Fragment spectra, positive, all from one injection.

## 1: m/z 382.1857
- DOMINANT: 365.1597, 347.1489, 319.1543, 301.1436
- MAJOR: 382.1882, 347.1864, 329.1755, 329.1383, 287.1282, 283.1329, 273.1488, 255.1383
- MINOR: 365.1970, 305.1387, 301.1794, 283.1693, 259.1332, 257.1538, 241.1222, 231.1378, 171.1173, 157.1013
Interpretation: C19H28NO7+; most likely C19H24O7 as [M+NH4]+. No structure assigned. RT = 6.0 min.
Peak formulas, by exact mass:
- 157.1013 = C12H13+
- 171.1173 = C13H15+
- 231.1378 = C15H19O2+
- 241.1222 = C16H17O2+
- 255.1383 = C17H19O2+
- 257.1538 = C17H21O2+
- 259.1332 = C16H19O3+
- 273.1488 = C17H21O3+
- 283.1329 = C18H19O3+ (loss of CH9NO4)
- 287.1282 = C17H19O4+ (loss of C2H9NO3)
- 301.1436 = C18H21O4+ (loss of CH7NO3)
- 305.1387 = C17H21O5+ (loss of C2H7NO2)
- 319.1543 = C18H23O5+ (loss of CH5NO2)
- 365.1597 = C19H25O7+ (loss of NH3)
- 382.1882 = C19H28NO7+ (precursor)

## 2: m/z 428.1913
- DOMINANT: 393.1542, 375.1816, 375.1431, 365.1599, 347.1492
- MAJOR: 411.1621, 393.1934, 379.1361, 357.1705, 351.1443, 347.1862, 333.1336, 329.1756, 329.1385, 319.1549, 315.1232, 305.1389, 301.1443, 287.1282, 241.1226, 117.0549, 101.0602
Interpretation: C20H30NO9+; most likely C20H26O9 as [M+NH4]+. No structure assigned. RT = 6.0 min.
Peak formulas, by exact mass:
- 101.0602 = C5H9O2+
- 117.0549 = C5H9O3+
- 287.1282 = C17H19O4+
- 301.1443 = C18H21O4+
- 305.1389 = C17H21O5+
- 315.1232 = C18H19O5+
- 319.1549 = C18H23O5+
- 329.1385 = C19H21O5+ (loss of CH9NO4)
- 333.1336 = C18H21O6+ (loss of C2H9NO3)
- 347.1492 = C19H23O6+ (loss of CH7NO3)
- 351.1443 = C18H23O7+ (loss of C2H7NO2)
- 365.1599 = C19H25O7+ (loss of CH5NO2)

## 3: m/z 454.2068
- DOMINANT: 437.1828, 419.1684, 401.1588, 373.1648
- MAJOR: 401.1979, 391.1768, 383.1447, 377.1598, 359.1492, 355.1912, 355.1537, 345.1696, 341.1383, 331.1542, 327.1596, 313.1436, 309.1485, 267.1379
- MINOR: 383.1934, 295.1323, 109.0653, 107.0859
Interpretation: C22H32NO9+; most likely C22H28O9 as [M+NH4]+. No structure assigned. RT = 6.0 min.
Peak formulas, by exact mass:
- 107.0859 = C8H11+
- 109.0653 = C7H9O+
- 309.1485 = C20H21O3+
- 313.1436 = C19H21O4+
- 327.1596 = C20H23O4+
- 331.1542 = C19H23O5+
- 359.1492 = C20H23O6+ (loss of C2H9NO3)
- 373.1648 = C21H25O6+ (loss of CH7NO3)
- 377.1598 = C20H25O7+ (loss of C2H7NO2)
- 391.1768 = C21H27O7+ (loss of CH5NO2)
- 437.1828 = C22H29O9+ (loss of NH3)

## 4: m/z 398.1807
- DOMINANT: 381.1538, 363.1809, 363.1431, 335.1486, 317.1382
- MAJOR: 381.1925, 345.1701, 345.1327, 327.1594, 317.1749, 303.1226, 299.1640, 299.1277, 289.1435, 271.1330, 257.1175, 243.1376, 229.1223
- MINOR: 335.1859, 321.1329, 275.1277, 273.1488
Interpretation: C19H28NO8+; most likely C19H24O8 as [M+NH4]+. No structure assigned. RT = 5.9 min

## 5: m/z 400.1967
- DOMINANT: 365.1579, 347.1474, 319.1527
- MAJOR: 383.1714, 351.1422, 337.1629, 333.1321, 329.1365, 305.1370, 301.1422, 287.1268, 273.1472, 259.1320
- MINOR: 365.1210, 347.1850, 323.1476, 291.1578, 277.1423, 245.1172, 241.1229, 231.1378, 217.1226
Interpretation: The ion is C19H30NO8+. This scan alone may not settle the call. RT = 6.1 min

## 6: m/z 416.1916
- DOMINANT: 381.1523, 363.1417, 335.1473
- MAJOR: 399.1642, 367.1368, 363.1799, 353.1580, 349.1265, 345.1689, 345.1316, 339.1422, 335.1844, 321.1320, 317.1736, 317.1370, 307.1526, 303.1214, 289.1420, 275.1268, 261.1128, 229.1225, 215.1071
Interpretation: The ion is C19H30NO9+. This scan alone may not settle the call. RT = 5.8 min

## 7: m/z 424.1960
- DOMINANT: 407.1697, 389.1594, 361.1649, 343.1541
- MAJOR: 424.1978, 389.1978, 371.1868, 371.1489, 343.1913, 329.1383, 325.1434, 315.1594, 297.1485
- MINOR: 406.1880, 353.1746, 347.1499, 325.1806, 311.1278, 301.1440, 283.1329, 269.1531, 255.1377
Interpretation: C21H30NO8+; most likely C21H26O8 as [M+NH4]+. No structure assigned. RT = 6.0 min.
Peak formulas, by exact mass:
- 283.1329 = C18H19O3+
- 297.1485 = C19H21O3+
- 301.1440 = C18H21O4+
- 311.1278 = C19H19O4+
- 315.1594 = C19H23O4+
- 343.1541 = C20H23O5+ (loss of CH7NO3)
- 347.1499 = C19H23O6+ (loss of C2H7NO2)
- 361.1649 = C20H25O6+ (loss of CH5NO2)
- 371.1489 = C21H23O6+ (loss of 2 H2O + NH3)
- 406.1880 = C21H28NO7+ (loss of H2O)
- 424.1978 = C21H30NO8+ (precursor)

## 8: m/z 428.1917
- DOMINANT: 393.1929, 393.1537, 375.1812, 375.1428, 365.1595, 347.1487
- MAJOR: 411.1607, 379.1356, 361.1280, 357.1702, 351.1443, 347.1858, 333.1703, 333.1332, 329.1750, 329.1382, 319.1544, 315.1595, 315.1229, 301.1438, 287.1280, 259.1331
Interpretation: C20H30NO9+; most likely C20H26O9 as [M+NH4]+. No structure assigned. RT = 6.1 min

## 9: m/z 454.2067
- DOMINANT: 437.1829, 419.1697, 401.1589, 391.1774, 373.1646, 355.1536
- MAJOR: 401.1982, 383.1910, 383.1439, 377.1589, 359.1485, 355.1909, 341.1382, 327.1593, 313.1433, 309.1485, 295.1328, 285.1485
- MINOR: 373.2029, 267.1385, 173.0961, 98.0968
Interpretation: C22H32NO9+; most likely C22H28O9 as [M+NH4]+. No structure assigned. RT = 5.9 min

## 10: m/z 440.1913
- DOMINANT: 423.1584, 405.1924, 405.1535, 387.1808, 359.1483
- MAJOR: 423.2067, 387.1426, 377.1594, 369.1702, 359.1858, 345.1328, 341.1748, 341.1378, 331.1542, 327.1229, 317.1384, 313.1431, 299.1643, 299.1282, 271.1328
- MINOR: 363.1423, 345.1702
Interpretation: C21H30NO9+; most likely C21H26O9 as [M+NH4]+. No structure assigned. RT = 5.8 min

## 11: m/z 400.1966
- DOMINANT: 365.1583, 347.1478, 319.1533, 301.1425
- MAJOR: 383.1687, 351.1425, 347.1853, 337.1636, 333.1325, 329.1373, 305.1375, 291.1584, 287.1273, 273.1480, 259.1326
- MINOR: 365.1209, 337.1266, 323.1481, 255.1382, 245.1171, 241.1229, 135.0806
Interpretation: The ion is C19H30NO8+. This scan alone may not settle the call. RT = 6.0 min

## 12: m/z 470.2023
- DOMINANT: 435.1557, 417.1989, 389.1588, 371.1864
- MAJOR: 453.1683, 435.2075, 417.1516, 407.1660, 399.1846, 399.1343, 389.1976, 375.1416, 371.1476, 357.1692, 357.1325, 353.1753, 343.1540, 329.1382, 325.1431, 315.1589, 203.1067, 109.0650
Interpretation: C22H32NO10+; most likely C22H28O10 as [M+NH4]+. No structure assigned. RT = 6.1 min

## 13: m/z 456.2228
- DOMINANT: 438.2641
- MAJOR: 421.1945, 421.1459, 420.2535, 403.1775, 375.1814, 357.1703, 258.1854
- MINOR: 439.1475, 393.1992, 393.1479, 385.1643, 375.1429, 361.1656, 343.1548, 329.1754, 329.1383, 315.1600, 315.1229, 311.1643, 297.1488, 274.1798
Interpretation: The ion is C22H34NO9+. This scan alone may not settle the call. RT = 6.0 min

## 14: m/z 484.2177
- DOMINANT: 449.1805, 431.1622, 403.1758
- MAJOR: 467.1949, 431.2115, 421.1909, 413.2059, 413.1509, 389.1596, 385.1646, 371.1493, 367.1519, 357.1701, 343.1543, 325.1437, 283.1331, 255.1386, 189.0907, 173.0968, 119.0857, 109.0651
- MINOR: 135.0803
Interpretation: The ion is C23H34NO10+. RT = 5.9 min.
Peak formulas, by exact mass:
- 109.0651 = C7H9O+
- 119.0857 = C9H11+
- 135.0803 = C9H11O+
- 173.0968 = C12H13O+
- 189.0907 = C12H13O2+
- 255.1386 = C17H19O2+
- 325.1437 = C20H21O4+
- 343.1543 = C20H23O5+
- 357.1701 = C21H25O5+
- 371.1493 = C21H23O6+
- 385.1646 = C22H25O6+ (loss of CH9NO4)
- 389.1596 = C21H25O7+ (loss of C2H9NO3)
- 403.1758 = C22H27O7+ (loss of CH7NO3)
- 413.2059 = C20H31NO8+•

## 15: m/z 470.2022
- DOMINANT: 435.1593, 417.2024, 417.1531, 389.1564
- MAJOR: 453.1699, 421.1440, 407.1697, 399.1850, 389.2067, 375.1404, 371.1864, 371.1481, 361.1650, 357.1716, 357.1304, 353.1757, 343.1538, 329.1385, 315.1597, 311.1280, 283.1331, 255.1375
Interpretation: C22H32NO10+; most likely C22H28O10 as [M+NH4]+. No structure assigned. RT = 5.9 min

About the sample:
Source given for the study: environmental samples
MS platform: Q Exactive
Preparation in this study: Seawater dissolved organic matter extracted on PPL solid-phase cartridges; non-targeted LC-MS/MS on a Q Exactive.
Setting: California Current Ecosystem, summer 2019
Extract: PPL solid-phase extraction
Material: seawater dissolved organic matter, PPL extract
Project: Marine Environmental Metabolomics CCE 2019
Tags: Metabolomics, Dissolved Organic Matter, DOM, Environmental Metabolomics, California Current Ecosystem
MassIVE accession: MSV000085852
